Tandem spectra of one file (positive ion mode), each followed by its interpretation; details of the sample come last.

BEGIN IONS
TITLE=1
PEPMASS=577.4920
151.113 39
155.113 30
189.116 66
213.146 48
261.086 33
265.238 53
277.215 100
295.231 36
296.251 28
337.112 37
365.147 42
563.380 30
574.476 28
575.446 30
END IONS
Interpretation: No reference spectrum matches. Formula: undetermined. By mass alone: 151.113 C10H15O+. Eluted at 559 s.

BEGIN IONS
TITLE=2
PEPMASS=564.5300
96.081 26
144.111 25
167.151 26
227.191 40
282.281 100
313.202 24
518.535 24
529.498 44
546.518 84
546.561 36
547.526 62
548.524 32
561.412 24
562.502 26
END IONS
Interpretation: Ion formula probably C36H70NO3+. A better scan would help confirm this. Eluted at 560 s.

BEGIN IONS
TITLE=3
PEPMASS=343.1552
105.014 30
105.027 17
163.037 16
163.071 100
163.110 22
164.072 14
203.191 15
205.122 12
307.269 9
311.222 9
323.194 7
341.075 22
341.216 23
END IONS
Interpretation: Ion formula probably C20H23O5+. A better scan would help confirm this. Some main peaks are unassigned, so the spectrum may be mixed. Eluted at 560 s.

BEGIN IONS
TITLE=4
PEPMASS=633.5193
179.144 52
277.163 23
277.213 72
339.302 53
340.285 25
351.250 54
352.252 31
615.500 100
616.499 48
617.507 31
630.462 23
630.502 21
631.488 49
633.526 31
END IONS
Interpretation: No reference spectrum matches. Formula: undetermined. Neutral losses: NH3 to 616.499. Eluted at 560 s.

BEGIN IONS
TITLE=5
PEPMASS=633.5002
97.103 12 C7H13+
179.143 30 C12H19O+
277.214 62
324.296 11
339.251 25
339.284 40
351.254 63
615.429 15
615.493 100 C34H67N2O7+ (H2O lost)
616.407 12
616.508 31
617.487 12
631.495 36
633.502 12 C34H69N2O8+ (precursor)
END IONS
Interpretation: Ion formula probably C34H69N2O8+. A better scan would help confirm this. Eluted at 561 s.
Possible structures for C34H68N2O8 [M+H]+ (probability): 30% rhizochalin, CC(N)C(O)CCCCCCCC(=O)CCCCCCCCCCCCCCC(OC1OC(CO)C(O)C(O)C1O)C(C)N; 3% CC(N)C(O)CCCCCCCCCCCCCCC(=O)CCCCCCCC(OC1OC(CO)C(O)C(O)C1O)C(C)N; 67% something else

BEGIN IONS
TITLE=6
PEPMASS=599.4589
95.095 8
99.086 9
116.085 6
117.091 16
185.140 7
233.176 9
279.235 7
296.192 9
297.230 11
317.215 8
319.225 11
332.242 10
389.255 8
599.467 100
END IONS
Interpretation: Ion formula probably C38H63O5+. A better scan would help confirm this. Eluted at 563 s.

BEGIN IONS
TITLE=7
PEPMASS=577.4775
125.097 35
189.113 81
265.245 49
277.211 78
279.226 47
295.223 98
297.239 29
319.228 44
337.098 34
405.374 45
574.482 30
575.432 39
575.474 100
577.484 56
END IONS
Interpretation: Composition C36H65O5+; not identified further. A better scan would help confirm this. Some main peaks are unassigned, so the spectrum may be mixed. Eluted at 565 s.

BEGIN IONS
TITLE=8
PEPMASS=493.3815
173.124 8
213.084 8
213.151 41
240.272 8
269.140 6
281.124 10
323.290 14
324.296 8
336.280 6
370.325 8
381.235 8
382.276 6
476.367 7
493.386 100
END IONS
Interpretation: Ion formula probably C28H54NaO5+. A better scan would help confirm this. Eluted at 567 s.

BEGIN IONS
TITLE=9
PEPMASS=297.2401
123.113 14
135.085 17
153.092 16 C9H13O2+
165.171 20
169.126 21
170.159 15
183.139 100 C11H19O2+
213.814 15
251.207 14
251.236 24 C17H31O+ (CH2O2 lost)
277.187 16
279.137 15
279.232 53 C18H31O2+ (H2O lost)
280.238 54
END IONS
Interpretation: A weak lead: FA 18:2;O, C18H32O3, [M+H]+. A better scan would help confirm this. Eluted at 568 s.

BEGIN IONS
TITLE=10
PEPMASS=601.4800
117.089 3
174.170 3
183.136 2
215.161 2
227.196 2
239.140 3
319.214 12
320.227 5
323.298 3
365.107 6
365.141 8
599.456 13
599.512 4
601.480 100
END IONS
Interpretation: Ion formula probably C36H66NaO5+. Another ion of the same compound would help confirm this. Eluted at 568 s.

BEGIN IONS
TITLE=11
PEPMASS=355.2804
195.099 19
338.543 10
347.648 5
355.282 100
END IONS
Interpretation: Ion formula probably C21H39O4+. A better scan would help confirm this. Eluted at 569 s.

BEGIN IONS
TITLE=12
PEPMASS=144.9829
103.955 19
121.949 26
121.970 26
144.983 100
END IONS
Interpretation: Ion formula probably C5H2N2NaS+. A better scan would help confirm this. Eluted at 570 s.

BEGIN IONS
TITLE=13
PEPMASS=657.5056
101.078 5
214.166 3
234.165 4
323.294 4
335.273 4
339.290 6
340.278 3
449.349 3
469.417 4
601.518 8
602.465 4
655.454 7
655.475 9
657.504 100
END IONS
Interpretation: Ion formula probably C39H70NaO6+. Another ion of the same compound would help confirm this. Eluted at 570 s.

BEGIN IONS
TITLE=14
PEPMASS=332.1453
130.636 16
149.061 100 C9H9O2+
193.893 5
315.119 11 C18H19O5+ (NH3 lost)
END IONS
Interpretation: Composition C18H22NO5+; not identified further. A better scan would help confirm this. Eluted at 575 s.

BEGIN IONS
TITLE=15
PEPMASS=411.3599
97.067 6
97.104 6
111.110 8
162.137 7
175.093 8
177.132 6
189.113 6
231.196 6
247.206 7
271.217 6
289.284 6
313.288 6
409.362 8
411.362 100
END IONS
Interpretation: Ion formula probably C29H47O+. A better scan would help confirm this. Eluted at 575 s.

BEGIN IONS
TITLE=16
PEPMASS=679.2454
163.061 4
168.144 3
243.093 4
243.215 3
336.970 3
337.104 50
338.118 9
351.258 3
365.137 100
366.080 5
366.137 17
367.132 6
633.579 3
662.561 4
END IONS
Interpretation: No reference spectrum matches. Candidate ion formulas, none certain: C33H40N2NaO12+ (80% of fragment height). Eluted at 588 s.

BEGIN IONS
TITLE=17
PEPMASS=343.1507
105.036 8
163.051 19
163.075 100 C10H11O2+
163.126 6
221.120 5
300.992 11
341.168 8
END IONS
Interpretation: Likely Di(propylene glycol) dibenzoate, CC(COCC(C)OC(=O)c1ccccc1)OC(=O)c1ccccc1 (C20H22O5, [M+H]+). Eluted at 590 s.
Possible structures for C20H22O5 [M+H]+ (probability): 82% Di(propylene glycol) dibenzoate, CC(COCC(C)OC(=O)c1ccccc1)OC(=O)c1ccccc1; 18% something else

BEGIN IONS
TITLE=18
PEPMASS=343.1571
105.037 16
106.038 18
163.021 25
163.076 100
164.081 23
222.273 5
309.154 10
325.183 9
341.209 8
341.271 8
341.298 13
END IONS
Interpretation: Ion formula probably C20H23O5+. A better scan would help confirm this. Eluted at 592 s.

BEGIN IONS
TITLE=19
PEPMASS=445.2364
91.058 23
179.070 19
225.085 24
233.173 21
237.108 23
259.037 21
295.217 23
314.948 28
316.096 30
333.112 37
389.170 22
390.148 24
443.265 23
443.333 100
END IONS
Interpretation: Ion formula probably C20H39NaO7P+. A better scan would help confirm this. Eluted at 594 s.

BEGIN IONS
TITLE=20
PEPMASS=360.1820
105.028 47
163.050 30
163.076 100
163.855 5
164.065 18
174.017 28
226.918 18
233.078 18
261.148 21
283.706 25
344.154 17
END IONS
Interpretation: Composition C20H26NO5+; not identified further. A better scan would help confirm this. Eluted at 595 s.

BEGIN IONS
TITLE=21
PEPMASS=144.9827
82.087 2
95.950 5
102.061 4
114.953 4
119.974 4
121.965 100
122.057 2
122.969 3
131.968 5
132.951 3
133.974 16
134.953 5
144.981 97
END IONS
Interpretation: Likely inorganic or metal-containing ion. Eluted at 597 s.

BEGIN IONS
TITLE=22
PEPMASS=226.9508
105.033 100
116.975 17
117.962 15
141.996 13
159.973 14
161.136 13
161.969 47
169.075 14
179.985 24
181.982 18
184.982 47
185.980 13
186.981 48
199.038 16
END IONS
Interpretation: Likely inorganic or metal-containing ion. A better scan would help confirm this. Eluted at 598 s.

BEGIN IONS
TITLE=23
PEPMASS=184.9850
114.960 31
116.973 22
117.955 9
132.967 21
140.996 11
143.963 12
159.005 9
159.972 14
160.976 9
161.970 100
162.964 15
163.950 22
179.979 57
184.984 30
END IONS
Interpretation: Likely inorganic or metal-containing ion. A better scan would help confirm this. Eluted at 598 s.

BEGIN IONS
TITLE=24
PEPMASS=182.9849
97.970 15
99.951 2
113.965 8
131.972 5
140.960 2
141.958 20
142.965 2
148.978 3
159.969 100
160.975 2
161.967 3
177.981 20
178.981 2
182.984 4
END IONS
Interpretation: Likely inorganic or metal-containing ion. Eluted at 600 s.

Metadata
Species: Homo sapiens
Acquired on: maXis
Study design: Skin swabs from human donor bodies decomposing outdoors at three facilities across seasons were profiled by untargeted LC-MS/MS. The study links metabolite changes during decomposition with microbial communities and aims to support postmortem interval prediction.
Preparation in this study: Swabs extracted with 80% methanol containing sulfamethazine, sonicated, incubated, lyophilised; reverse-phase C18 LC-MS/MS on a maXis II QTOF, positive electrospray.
Treatment: decomposition of donor body outdoors
Method: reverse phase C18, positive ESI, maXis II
Extract: 80% methanol
Clinical group: deceased
Material: skin swab
Study: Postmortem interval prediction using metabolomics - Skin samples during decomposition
